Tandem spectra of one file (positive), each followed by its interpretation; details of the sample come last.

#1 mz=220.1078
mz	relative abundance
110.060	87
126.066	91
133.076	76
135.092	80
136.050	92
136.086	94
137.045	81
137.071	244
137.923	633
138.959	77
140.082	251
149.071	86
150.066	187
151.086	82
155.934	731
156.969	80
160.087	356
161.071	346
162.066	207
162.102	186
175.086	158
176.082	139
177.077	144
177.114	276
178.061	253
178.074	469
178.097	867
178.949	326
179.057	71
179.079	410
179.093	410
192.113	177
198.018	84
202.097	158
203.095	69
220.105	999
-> Mass differences fit CO to 192.113, C2H2O to 178.097, C3H6 to 178.061, C2H4O2 to 160.087. Small ions: 162.102 C9H12N3+, 160.087 C9H10N3+, 151.086 C8H11N2O+, 140.082 C6H10N3O+, 137.071 C7H9N2O+, 136.086 C7H10N3+, 135.092 C8H11N2+, 133.076 C8H9N2+, 126.066 C5H8N3O+, 110.060 C6H8NO+. Observed at 702 s.

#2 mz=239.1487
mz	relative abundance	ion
89.060	999	C4H9O2+
133.086	366	C6H13O3+
-> Likely pentaethylene glycol, OCCOCCOCCOCCOCCO (C10H22O6, [M+H]+). (p = 0.89). Observed at 702 s.
Candidates for C10H22O6 [M+H]+, with the chance of each: 0.89 pentaethylene glycol, OCCOCCOCCOCCOCCO; 0.11 not listed

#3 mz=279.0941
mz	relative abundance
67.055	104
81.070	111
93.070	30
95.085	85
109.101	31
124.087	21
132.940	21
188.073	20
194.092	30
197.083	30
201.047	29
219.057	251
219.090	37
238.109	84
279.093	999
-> Mass differences fit C6H6 to 201.047. Small ions: 95.085 C7H11+, 93.070 C7H9+, 81.070 C6H9+, 67.055 C5H7+. Observed at 703 s.

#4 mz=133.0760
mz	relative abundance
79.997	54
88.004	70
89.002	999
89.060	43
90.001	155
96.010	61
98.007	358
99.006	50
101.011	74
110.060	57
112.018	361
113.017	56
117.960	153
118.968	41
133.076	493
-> The ion is C8H9N2+. Possibly formed in the source. Some main peaks are unassigned, so the spectrum may be mixed. Observed at 704 s.

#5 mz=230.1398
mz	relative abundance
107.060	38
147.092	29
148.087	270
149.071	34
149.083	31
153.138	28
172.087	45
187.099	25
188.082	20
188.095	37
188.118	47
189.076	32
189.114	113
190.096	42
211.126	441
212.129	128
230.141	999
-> Ion C12H16N5+, likely [M+H]+ of C12H15N5; structure open. Observed at 705 s.

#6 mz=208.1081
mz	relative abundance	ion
59.061	64	C2H7N2+
83.061	71	C4H7N2+
84.056	49	C3H6N3+
107.060	121	C6H7N2+
108.045	61	C6H6NO+
115.964	367
116.962	53
116.969	58
117.960	999
118.968	50
124.087	267	C6H10N3+ (loss of C4H4O2)
125.071	162	C6H9N2O+ (loss of C4H5NO)
125.082	183
126.066	57	C5H8N3O+ (loss of C5H6O)
133.974	73
135.970	238
148.087	229	C8H10N3+ (loss of C2H4O2)
149.060	195	C9H9O2+ (loss of CH5N3)
149.071	290	C8H9N2O+ (loss of C2H5NO)
149.082	185
149.107	130	C9H13N2+ (loss of CHNO2)
150.066	455	C7H8N3O+ (loss of C3H6O)
150.102	71	C8H12N3+ (loss of C2H2O2)
156.991	48
158.986	190
165.114	235
166.098	658	C8H12N3O+ (loss of C2H2O)
166.109	214	C9H14N2O+•
166.133	85
167.081	183
167.093	261
167.987	73
185.997	111
190.097	448	C10H12N3O+ (loss of H2O)
191.092	127
208.106	476	C10H14N3O2+ precursor
-> Tentative composition C10H14N3O2+. (p = 0.52). Observed at 705 s.
Candidates for C10H13N3O2 [M+H]+, with the chance of each: 0.10 N-(3-acetamido-5-aminophenyl)acetamide, CC(=O)Nc1cc(N)cc(NC(C)=O)c1; 0.05 N-(3-acetamido-4-aminophenyl)acetamide, CC(=O)Nc1ccc(N)c(NC(C)=O)c1; 0.03 N-(4-acetamido-3-aminophenyl)acetamide, CC(=O)Nc1ccc(NC(C)=O)c(N)c1; 0.82 not listed

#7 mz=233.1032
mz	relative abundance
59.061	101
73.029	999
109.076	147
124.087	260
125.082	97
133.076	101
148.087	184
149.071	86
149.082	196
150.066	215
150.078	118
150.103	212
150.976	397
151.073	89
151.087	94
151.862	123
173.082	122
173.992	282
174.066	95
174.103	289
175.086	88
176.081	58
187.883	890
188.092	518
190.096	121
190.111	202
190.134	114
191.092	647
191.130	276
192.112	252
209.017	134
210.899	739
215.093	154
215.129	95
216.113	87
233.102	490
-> Mass differences fit H2O to 215.093, C2H2O to 191.092, HNCO to 190.096, C2H4O2 to 173.082. Small ions: 174.103 C10H12N3+, 173.082 C9H9N4+, 151.087 C8H11N2O+, 150.103 C8H12N3+, 149.082 C7H9N4+, 148.087 C8H10N3+, 133.076 C8H9N2+, 125.082 C5H9N4+, 124.087 C6H10N3+, 109.076 C6H9N2+, 73.029 C3H5O2+, 59.061 C2H7N2+. Observed at 706 s.

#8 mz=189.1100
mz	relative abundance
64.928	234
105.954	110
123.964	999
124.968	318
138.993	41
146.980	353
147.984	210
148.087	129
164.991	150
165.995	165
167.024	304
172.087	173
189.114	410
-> Not annotated. Observed at 706 s.

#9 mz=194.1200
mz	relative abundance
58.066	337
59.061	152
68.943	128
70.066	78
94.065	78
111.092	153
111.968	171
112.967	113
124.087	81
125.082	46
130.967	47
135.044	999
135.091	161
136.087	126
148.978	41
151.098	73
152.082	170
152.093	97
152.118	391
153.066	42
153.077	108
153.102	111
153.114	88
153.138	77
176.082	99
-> Small ions: 70.066 C4H8N+, 58.066 C3H8N+. Observed at 707 s.

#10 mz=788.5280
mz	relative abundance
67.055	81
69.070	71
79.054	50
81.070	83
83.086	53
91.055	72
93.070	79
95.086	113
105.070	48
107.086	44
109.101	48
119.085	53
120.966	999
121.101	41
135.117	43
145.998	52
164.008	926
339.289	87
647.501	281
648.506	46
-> Small ions: 119.085 C9H11+, 95.086 C7H11+, 93.070 C7H9+, 91.055 C7H7+, 83.086 C6H11+, 81.070 C6H9+, 69.070 C5H9+, 67.055 C5H7+. Observed at 707 s.

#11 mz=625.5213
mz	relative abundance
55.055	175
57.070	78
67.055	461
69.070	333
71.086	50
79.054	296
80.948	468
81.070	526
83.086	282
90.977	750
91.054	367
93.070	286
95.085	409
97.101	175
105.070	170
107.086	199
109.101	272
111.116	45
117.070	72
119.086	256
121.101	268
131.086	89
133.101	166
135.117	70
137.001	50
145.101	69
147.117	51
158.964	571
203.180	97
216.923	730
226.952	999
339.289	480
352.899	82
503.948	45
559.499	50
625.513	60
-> Small ions: 147.117 C11H15+, 145.101 C11H13+, 135.117 C10H15+, 133.101 C10H13+, 131.086 C10H11+, 121.101 C9H13+, 119.086 C9H11+, 117.070 C9H9+, 109.101 C8H13+, 107.086 C8H11+, 105.070 C8H9+, 97.101 C7H13+, 95.085 C7H11+, 93.070 C7H9+, 91.054 C7H7+, 83.086 C6H11+, 81.070 C6H9+, 79.054 C6H7+, 69.070 C5H9+, 67.055 C5H7+, 57.070 C4H9+, 55.055 C4H7+. Commonly read as 91.054 (benzyl or tropylium), though other structures fit. Observed at 707 s.

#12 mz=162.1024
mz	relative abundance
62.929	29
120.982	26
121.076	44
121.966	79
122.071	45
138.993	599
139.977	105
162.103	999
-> The ion is C9H12N3+. This scan alone may not settle the call. Observed at 708 s.

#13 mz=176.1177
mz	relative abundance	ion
94.065	20	C6H8N+ (loss of C4H6N2)
94.900	24
94.943	16
95.060	36	C5H7N2+ (loss of C5H7N)
100.954	24
107.060	30	C6H7N2+ (loss of C4H7N)
109.076	18	C6H9N2+ (loss of C4H5N)
118.065	16	C8H8N+ (loss of C2H6N2)
119.061	15	C7H7N2+ (loss of C3H7N)
133.076	24	C8H9N2+ (loss of C2H5N)
134.071	99	C7H8N3+ (loss of C3H6)
134.096	19	C9H12N+ (loss of CH2N2)
135.044	18
135.055	31
135.066	60
135.092	74	C8H11N2+ (loss of C2H3N)
135.926	97
136.087	71	C7H10N3+ (loss of C3H4)
136.099	40	C8H12N2+•
137.095	23	C7H11N3+•
138.957	28
140.973	16
148.087	74	C8H10N3+ (loss of C2H4)
148.112	17
149.107	17	C9H13N2+ (loss of HCN)
150.103	21	C8H12N3+ (loss of C2H2)
153.937	112
153.980	76
156.970	16
158.071	54
159.066	49
159.091	52	C10H11N2+ (loss of NH3)
160.087	22	C9H10N3+ (loss of CH4)
161.094	32	C9H11N3+•
171.948	16
176.118	999	C10H14N3+ precursor
-> The ion is C10H14N3+. This scan alone may not settle the call. (p = 0.96). Observed at 709 s.

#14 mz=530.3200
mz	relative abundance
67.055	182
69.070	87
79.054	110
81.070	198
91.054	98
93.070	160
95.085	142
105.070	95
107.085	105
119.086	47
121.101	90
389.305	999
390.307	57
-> Small ions: 121.101 C9H13+, 107.085 C8H11+, 105.070 C8H9+, 95.085 C7H11+, 93.070 C7H9+, 91.054 C7H7+, 81.070 C6H9+, 79.054 C6H7+, 69.070 C5H9+, 67.055 C5H7+. Observed at 710 s.

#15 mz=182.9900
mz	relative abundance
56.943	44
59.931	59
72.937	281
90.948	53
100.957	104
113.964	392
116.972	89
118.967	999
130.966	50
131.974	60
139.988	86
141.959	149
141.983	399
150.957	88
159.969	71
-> Reads as inorganic or metal-containing ion. (p = 0.80). Observed at 710 s.

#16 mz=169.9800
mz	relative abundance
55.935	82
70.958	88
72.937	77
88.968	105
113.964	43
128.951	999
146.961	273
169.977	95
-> Reads as inorganic or metal-containing ion. (p = 0.80). Observed at 710 s.

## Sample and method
Organism or sample type: Mus musculus
MS platform: Q Exactive
Preparation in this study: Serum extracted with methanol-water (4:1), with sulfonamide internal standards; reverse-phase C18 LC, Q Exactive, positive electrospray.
Strain: C57BL/6N
Method: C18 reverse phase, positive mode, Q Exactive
Material: serum
Health: healthy
Extract: methanol-water (4:1)
Treatment: control (no sleep deprivation)
Project: ONR Primary - plasma
Accession: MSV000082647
